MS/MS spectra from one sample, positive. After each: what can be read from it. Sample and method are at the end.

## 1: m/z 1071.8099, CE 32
(306.279,100) (C20H36NO+) | (651.535,49) | (308.294,9) (C20H38NO+) | (184.073,7) (C5H15NO4P+) | (81.070,6) (C6H9+) | (95.085,5) (C7H11+) | (1071.799,4) (C63H112N2O9P+ precursor) | (237.079,4)
Call: Ion formula probably C63H112N2O9P+. (p = 0.64). It comes off at 557 s.

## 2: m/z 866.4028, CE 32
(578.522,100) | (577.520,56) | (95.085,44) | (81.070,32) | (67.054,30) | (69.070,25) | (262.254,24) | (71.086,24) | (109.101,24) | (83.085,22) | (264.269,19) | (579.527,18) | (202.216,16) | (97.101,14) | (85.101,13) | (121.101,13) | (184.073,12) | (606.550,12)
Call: Low-mass fragments fit 109.101 C8H13+, 97.101 C7H13+, 95.085 C7H11+, 85.101 C6H13+, 83.085 C6H11+, 81.070 C6H9+, 71.086 C5H11+, 69.070 C5H9+, 67.054 C5H7+. No formula scored well. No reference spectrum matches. It comes off at 596 s.

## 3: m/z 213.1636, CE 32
(213.163,100) (C16H21+ precursor) | (157.101,33) (C12H13+ (C4H8 lost)) | (171.116,16) (C13H15+ (C3H6 lost)) | (143.085,12) (C11H11+ (C5H10 lost)) | (93.070,7) (C7H9+) | (198.140,5) (C15H18+•) | (119.085,5) (C9H11+ (C7H10 lost)) | (133.101,4) (C10H13+ (C6H8 lost)) | (105.070,4) (C8H9+) | (185.132,4) (C14H17+ (C2H4 lost)) | (69.070,3) (C5H9+) | (107.085,3) (C8H11+) | (145.101,3) (C11H13+ (C5H8 lost)) | (142.077,2) | (81.070,2) (C6H9+) | (121.101,2) | (156.093,2) | (183.116,2) (C14H15+ (C2H6 lost))
Call: Ion formula probably C16H21+. May be an in-source fragment. (p = 0.80). It comes off at 572 s.

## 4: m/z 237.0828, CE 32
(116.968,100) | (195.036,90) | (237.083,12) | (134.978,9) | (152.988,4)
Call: Likely calcium adduct ion: CaC8H21O3S+. (p = 0.93) The spectrum may be mixed. It comes off at 592 s.

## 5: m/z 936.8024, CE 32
(591.534,100) | (936.804,23) (C58H107NNaO6+ precursor) | (81.070,19) (C6H9+) | (95.085,18) (C7H11+) | (67.054,14) (C5H7+) | (649.519,13) (C41H70NaO4+) | (69.070,12) (C5H9+) | (311.237,12) (C22H31O+) | (83.085,11) (C6H11+) | (109.101,11) (C8H13+) | (637.518,11) (C40H70NaO4+) | (93.070,10) (C7H9+) | (91.054,10) (C7H7+) | (79.054,9) (C6H7+) | (919.776,9) (C58H104NaO6+ (NH3 lost)) | (71.085,8) (C5H11+) | (97.101,8) (C7H13+) | (121.101,8)
Call: Ion formula probably C58H107NNaO6+. Another ion of the same compound would help confirm this. (p = 0.83). It comes off at 601 s.

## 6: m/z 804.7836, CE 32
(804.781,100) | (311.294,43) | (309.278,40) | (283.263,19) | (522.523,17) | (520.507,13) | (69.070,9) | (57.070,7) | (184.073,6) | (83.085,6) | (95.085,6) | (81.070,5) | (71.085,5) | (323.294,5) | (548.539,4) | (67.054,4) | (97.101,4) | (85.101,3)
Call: Low-mass fragments fit 97.101 C7H13+, 95.085 C7H11+, 85.101 C6H13+, 83.085 C6H11+, 81.070 C6H9+, 71.085 C5H11+, 69.070 C5H9+, 67.054 C5H7+, 57.070 C4H9+. No formula scored well. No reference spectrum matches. It comes off at 618 s.

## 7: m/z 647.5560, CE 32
(647.561,100) (C41H75O5+ precursor) | (629.549,38) (C41H73O4+ (H2O lost)) | (81.070,31) (C6H9+) | (95.085,28) (C7H11+) | (67.054,22) (C5H7+) | (69.070,21) (C5H9+) | (109.101,16) (C8H13+) | (83.085,16) (C6H11+) | (97.101,13) (C7H13+) | (55.054,12) (C4H7+) | (367.320,11) (C23H43O3+) | (57.070,10) (C4H9+) | (337.273,9) (C21H37O3+) | (121.101,9) | (93.070,9) (C7H9+) | (555.513,9) (C38H67O2+ (C3H8O3 lost)) | (123.117,8) | (135.116,7) (C10H15+)
Call: C41H75O5+; most likely C41H74O5 as [M+H]+. No structure assigned. (p = 0.77). It comes off at 550 s.

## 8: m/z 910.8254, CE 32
(563.539,100) (C37H71O3+) | (71.085,58) (C5H11+) | (589.555,51) (C39H73O3+) | (85.101,41) (C6H13+) | (611.539,39) (C41H71O3+) | (69.070,36) (C5H9+) | (653.550,34) (C43H73O4+) | (81.070,30) (C6H9+) | (83.085,30) (C6H11+) | (95.085,25) (C7H11+) | (97.101,23) (C7H13+) | (67.054,22) (C5H7+) | (651.535,19) | (565.554,18) (C37H73O3+) | (91.054,17) (C7H7+) | (893.791,15) (C59H105O5+ (NH3 lost)) | (93.070,15) (C7H9+) | (109.101,14) (C8H13+)
Call: Ion formula probably C59H108NO5+. (p = 0.52). It comes off at 614 s.

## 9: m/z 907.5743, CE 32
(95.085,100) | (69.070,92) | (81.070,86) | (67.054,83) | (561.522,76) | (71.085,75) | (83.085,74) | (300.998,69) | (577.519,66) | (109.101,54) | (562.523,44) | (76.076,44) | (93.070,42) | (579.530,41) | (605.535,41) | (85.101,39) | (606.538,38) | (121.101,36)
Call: Low-mass fragments fit 109.101 C8H13+, 95.085 C7H11+, 93.070 C7H9+, 85.101 C6H13+, 83.085 C6H11+, 81.070 C6H9+, 76.076 C3H10NO+, 71.085 C5H11+, 69.070 C5H9+, 67.054 C5H7+. No formula scored well. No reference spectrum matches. It comes off at 604 s.

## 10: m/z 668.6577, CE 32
(633.582,100) | (668.656,87) (C42H86NO4+ precursor) | (650.645,58) (C42H84NO3+ (H2O lost)) | (339.289,52) (C21H39O3+) | (369.336,51) (C23H45O3+) | (60.044,51) (C2H6NO+) | (57.070,31) (C4H9+) | (95.085,27) (C7H11+) | (282.279,25) (C18H36NO+) | (81.070,24) (C6H9+) | (264.268,23) (C18H34N+) | (69.070,23) (C5H9+) | (300.290,22) (C18H38NO2+) | (71.085,22) (C5H11+) | (313.273,22) (C19H37O3+) | (83.085,21) (C6H11+) | (395.352,19) | (67.054,15) (C5H7+)
Call: Ion formula probably C42H86NO4+. (p = 0.56) The spectrum may be mixed. It comes off at 569 s.

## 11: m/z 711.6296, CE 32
(429.372,100) (C29H49O2+) | (177.091,46) (C11H13O2+) | (165.091,28) (C10H13O2+) | (131.085,27) (C10H11+) | (149.096,21) (C10H13O+) | (137.096,18) (C9H13O+) | (711.629,17) (C47H83O4+ precursor) | (57.070,13) (C4H9+) | (191.142,10) (C13H19O+) | (71.085,10) (C5H11+) | (69.070,9) (C5H9+) | (81.070,9) (C6H9+) | (95.085,8) (C7H11+) | (205.122,8) (C13H17O2+) | (109.101,7) (C8H13+) | (83.085,7) (C6H11+) | (233.153,6) (C15H21O2+) | (151.075,6) (C9H11O2+)
Call: Ion formula probably C47H83O4+. (p = 0.53). It comes off at 582 s.

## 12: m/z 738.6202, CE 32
(738.619,100) (C51H80NO2+ precursor) | (81.070,51) (C6H9+) | (69.070,19) (C5H9+) | (95.085,18) (C7H11+) | (206.117,9) (C12H16NO2+) | (121.101,7) | (194.117,6) (C11H16NO2+) | (93.070,6) (C7H9+) | (138.054,6) (C7H8NO2+) | (109.101,6) (C8H13+) | (67.054,6) (C5H7+) | (137.132,5) (C10H17+) | (107.085,5) (C8H11+) | (79.054,5) (C6H7+) | (149.132,4) (C11H17+) | (123.117,4) | (262.180,4) (C16H24NO2+) | (135.116,3) (C10H15+)
Call: Ion formula probably C51H80NO2+. (p = 0.53). It comes off at 568 s.

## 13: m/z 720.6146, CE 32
(421.330,100) (C26H45O4+) | (423.346,85) (C26H47O4+) | (601.518,66) (C39H69O4+) | (57.070,43) (C4H9+) | (81.070,30) (C6H9+) | (95.085,28) (C7H11+) | (67.054,26) (C5H7+) | (85.065,25) (C5H9O+) | (69.070,17) (C5H9+) | (109.101,13) (C8H13+) | (83.085,12) (C6H11+) | (720.613,12) (C44H82NO6+ precursor) | (121.101,9) | (55.054,9) (C4H7+) | (93.070,9) (C7H9+) | (263.237,9) (C18H31O+) | (97.101,8) (C7H13+) | (79.054,8) (C6H7+)
Call: Ion formula probably C44H82NO6+. It comes off at 559 s.

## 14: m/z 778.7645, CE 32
(778.765,100) (C50H100NO4+ precursor) | (283.263,83) (C18H35O2+) | (311.294,51) (C20H39O2+) | (522.523,24) (C34H68NO2+) | (494.492,16) (C32H64NO2+) | (57.070,13) (C4H9+) | (71.085,9) (C5H11+) | (85.101,5) (C6H13+) | (95.085,4) (C7H11+) | (69.070,4) (C5H9+) | (83.085,4) (C6H11+)
Call: Ion formula probably C50H100NO4+. (p = 0.76). It comes off at 620 s.

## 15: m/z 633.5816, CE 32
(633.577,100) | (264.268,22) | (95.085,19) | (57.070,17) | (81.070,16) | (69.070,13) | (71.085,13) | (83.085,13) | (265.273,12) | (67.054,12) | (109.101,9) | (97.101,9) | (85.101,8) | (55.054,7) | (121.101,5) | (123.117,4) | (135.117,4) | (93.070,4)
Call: Low-mass fragments fit 135.117 C10H15+, 109.101 C8H13+, 97.101 C7H13+, 95.085 C7H11+, 93.070 C7H9+, 85.101 C6H13+, 83.085 C6H11+, 81.070 C6H9+, 71.085 C5H11+, 69.070 C5H9+, 67.054 C5H7+, 57.070 C4H9+, 55.054 C4H7+. Ranked ion formulas (unconfirmed): C42H73N4+ (94% of fragment height). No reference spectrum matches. It comes off at 572 s.

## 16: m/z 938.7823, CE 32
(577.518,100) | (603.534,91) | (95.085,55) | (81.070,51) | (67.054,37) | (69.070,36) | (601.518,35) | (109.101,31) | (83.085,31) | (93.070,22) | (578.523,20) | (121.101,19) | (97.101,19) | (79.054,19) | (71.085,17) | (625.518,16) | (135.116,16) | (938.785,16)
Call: Low-mass fragments fit 135.116 C10H15+, 109.101 C8H13+, 97.101 C7H13+, 95.085 C7H11+, 93.070 C7H9+, 83.085 C6H11+, 81.070 C6H9+, 79.054 C6H7+, 71.085 C5H11+, 69.070 C5H9+, 67.054 C5H7+. No formula scored well. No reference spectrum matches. It comes off at 586 s.

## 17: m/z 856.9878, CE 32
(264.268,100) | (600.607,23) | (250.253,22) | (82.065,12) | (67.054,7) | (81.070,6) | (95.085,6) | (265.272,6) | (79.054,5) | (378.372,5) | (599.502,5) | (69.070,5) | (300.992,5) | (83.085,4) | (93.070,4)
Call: Low-mass fragments fit 95.085 C7H11+, 82.065 C5H8N+, 81.070 C6H9+, 79.054 C6H7+, 67.054 C5H7+. No formula scored well. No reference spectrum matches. It comes off at 613 s.

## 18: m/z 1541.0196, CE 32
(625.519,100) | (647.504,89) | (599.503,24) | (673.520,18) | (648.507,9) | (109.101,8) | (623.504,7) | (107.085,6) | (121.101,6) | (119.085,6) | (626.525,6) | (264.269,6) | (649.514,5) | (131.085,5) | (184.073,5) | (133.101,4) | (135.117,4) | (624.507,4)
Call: Ion formula probably C87H148NO17P2+. Much of the strong signal is not assigned to this ion. It comes off at 569 s.

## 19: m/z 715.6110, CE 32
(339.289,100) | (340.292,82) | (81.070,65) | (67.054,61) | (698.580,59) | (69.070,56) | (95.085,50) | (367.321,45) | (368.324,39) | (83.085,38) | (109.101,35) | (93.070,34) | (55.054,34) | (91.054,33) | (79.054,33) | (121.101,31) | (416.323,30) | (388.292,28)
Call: Mass differences fit NH3 to 698.580. Low-mass fragments fit 109.101 C8H13+, 95.085 C7H11+, 93.070 C7H9+, 91.054 C7H7+, 83.085 C6H11+, 81.070 C6H9+, 79.054 C6H7+, 69.070 C5H9+, 67.054 C5H7+, 55.054 C4H7+. Possible markers: 91.054 (benzyl or tropylium). No formula scored well. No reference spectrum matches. It comes off at 547 s.

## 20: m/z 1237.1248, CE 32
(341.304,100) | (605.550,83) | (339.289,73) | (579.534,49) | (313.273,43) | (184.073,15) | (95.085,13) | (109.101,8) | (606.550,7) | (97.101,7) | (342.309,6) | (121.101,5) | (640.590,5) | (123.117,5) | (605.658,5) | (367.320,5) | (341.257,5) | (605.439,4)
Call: Low-mass fragments fit 109.101 C8H13+, 97.101 C7H13+, 95.085 C7H11+. No formula scored well. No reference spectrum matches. It comes off at 562 s.

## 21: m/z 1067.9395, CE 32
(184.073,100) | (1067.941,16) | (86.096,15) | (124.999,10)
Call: Ion formula probably C64H126N2O7P+. The selected precursor is its M+2 isotope peak. (p = 0.62). It comes off at 609 s.

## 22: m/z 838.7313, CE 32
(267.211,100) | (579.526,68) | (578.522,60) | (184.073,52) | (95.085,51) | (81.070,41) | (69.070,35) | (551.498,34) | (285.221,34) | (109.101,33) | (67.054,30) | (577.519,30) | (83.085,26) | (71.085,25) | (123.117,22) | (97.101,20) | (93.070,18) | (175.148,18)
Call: Low-mass fragments fit 109.101 C8H13+, 97.101 C7H13+, 95.085 C7H11+, 93.070 C7H9+, 83.085 C6H11+, 81.070 C6H9+, 71.085 C5H11+, 69.070 C5H9+, 67.054 C5H7+. No formula scored well. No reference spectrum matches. It comes off at 588 s.

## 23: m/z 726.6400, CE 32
(311.236,100) (C22H31O+) | (293.226,59) (C22H29+) | (69.070,59) (C5H9+) | (385.273,58) (C25H37O3+) | (83.085,55) (C6H11+) | (67.054,52) (C5H7+) | (95.085,51) (C7H11+) | (81.070,51) (C6H9+) | (93.070,45) (C7H9+) | (97.101,42) (C7H13+) | (131.085,41) (C10H11+) | (91.054,38) (C7H7+) | (79.054,34) (C6H7+) | (57.070,33) (C4H9+) | (55.054,32) (C4H7+) | (145.101,30) (C11H13+) | (709.614,30) (C47H81O4+ (NH3 lost)) | (109.101,30) (C8H13+)
Call: C47H84NO4+; most likely C47H80O4 as [M+NH4]+. No structure assigned. (p = 0.99). It comes off at 565 s.

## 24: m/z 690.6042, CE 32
(657.582,100) | (395.352,68) (C25H47O3+) | (337.273,67) (C21H37O3+) | (339.289,52) (C21H39O3+) | (81.070,49) (C6H9+) | (95.085,47) (C7H11+) | (393.336,44) (C25H45O3+) | (67.054,39) (C5H7+) | (69.070,36) (C5H9+) | (83.085,30) (C6H11+) | (109.101,24) (C8H13+) | (55.054,23) (C4H7+) | (97.101,19) (C7H13+) | (675.591,16) | (57.070,15) (C4H9+) | (121.101,14) | (93.070,13) (C7H9+) | (367.320,13) (C23H43O3+)
Call: Ion formula C43H80NO5+; adduct and structure open. Class: Glycerolipids. (p = 0.99). It comes off at 560 s.

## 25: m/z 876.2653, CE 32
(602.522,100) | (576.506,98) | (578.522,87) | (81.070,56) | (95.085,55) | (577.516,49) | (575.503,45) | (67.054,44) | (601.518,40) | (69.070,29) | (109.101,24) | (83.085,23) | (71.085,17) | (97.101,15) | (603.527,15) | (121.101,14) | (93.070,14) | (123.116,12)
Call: Low-mass fragments fit 109.101 C8H13+, 97.101 C7H13+, 95.085 C7H11+, 93.070 C7H9+, 83.085 C6H11+, 81.070 C6H9+, 71.085 C5H11+, 69.070 C5H9+, 67.054 C5H7+. No formula scored well. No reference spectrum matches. The spectrum may be mixed. It comes off at 606 s.

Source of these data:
Organism or sample type: Mus musculus
Acquired on: Thermo Q Exactive HF hybrid Orbitrap
Run details: material: liver; medium: standard chow diet
Title: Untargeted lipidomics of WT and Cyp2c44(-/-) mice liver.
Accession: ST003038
